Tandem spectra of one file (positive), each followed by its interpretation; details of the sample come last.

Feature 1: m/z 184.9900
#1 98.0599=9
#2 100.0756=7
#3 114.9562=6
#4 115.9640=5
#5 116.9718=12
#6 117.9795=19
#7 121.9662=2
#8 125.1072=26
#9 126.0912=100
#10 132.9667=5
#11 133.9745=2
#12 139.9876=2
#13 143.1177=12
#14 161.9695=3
Likely inorganic or metal-containing ion. RT = 2.8 min

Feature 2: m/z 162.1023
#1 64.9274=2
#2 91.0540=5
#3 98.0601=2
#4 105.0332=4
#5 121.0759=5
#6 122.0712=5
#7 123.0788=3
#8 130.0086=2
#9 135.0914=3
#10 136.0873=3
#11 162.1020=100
Tentative composition C9H12N3+. RT = 2.8 min.
Annotated peaks: 91.0540 C7H7+; 121.0759 C7H9N2+; 122.0712 C6H8N3+; 123.0788 C6H9N3+•; 135.0914 C8H11N2+; 136.0873 C7H10N3+; 162.1020 C9H12N3+ precursor

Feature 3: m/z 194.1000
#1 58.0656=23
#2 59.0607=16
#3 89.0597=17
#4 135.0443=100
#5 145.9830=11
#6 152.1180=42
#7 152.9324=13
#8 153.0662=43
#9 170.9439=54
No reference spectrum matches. No confident formula. By mass alone: 59.0607 C2H7N2+, 58.0656 C3H8N+. RT = 2.9 min

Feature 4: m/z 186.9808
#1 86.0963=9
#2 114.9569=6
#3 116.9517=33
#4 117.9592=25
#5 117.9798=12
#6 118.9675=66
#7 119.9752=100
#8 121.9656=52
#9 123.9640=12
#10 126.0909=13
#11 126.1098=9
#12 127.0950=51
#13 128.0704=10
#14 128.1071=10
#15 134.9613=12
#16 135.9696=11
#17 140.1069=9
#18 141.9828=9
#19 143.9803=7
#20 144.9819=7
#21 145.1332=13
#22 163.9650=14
Likely inorganic or metal-containing ion. RT = 2.8 min

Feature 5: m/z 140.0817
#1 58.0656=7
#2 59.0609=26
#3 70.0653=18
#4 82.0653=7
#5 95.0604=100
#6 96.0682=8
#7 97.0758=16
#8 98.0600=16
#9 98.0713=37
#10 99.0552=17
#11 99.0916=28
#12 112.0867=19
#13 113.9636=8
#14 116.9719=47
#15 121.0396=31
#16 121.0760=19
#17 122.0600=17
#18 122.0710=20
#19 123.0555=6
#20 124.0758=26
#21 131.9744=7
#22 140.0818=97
C6H10N3O+; most likely C6H9N3O as [M+H]+. No structure assigned. RT = 2.9 min.
Annotated peaks: 58.0656 C3H8N+; 59.0609 C2H7N2+; 70.0653 C4H8N+; 82.0653 C5H8N+; 95.0604 C5H7N2+; 97.0758 C5H9N2+; 98.0600 C5H8NO+; 98.0713 C4H8N3+; 99.0552 C4H7N2O+; 112.0867 C5H10N3+; 122.0710 C6H8N3+; 123.0555 C6H7N2O+; 140.0818 C6H10N3O+ precursor

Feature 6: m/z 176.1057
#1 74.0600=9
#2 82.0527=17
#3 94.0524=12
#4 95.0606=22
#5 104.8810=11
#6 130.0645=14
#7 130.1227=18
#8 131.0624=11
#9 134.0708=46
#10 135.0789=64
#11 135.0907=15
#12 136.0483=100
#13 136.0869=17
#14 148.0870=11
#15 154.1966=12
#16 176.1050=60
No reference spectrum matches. No confident formula. Neutral losses: C2H6O to 130.0645. By mass alone: 148.0870 C8H10N3+, 136.0869 C7H10N3+, 134.0708 C7H8N3+, 130.0645 C9H8N+, 74.0600 C3H8NO+. RT = 2.8 min

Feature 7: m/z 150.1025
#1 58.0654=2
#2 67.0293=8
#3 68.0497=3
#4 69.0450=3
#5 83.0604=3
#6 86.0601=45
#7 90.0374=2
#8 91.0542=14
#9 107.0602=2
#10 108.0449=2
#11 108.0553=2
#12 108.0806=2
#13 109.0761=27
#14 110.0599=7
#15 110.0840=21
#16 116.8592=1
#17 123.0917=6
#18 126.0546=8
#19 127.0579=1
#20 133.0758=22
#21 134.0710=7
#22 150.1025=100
Ion formula C8H12N3+; adduct and structure open. RT = 2.9 min.
Annotated peaks: 58.0654 C3H8N+; 67.0293 C3H3N2+; 68.0497 C4H6N+; 69.0450 C3H5N2+; 83.0604 C4H7N2+; 91.0542 C7H7+; 107.0602 C6H7N2+; 108.0553 C5H6N3+; 108.0806 C7H10N+; 109.0761 C6H9N2+; 123.0917 C7H11N2+; 133.0758 C8H9N2+; 134.0710 C7H8N3+; 150.1025 C8H12N3+ precursor

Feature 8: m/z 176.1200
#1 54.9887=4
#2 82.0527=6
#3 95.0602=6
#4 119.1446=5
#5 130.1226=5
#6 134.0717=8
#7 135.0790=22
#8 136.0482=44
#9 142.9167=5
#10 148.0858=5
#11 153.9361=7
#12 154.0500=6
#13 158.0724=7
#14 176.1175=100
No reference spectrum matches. No confident formula. By mass alone: 95.0602 C5H7N2+. RT = 2.9 min

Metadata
Instrument: Q Exactive
Run type: blank
Method: C18 RP-UHPLC positive mode, Q Exactive
Data set: SEED Grants - - Urine
MassIVE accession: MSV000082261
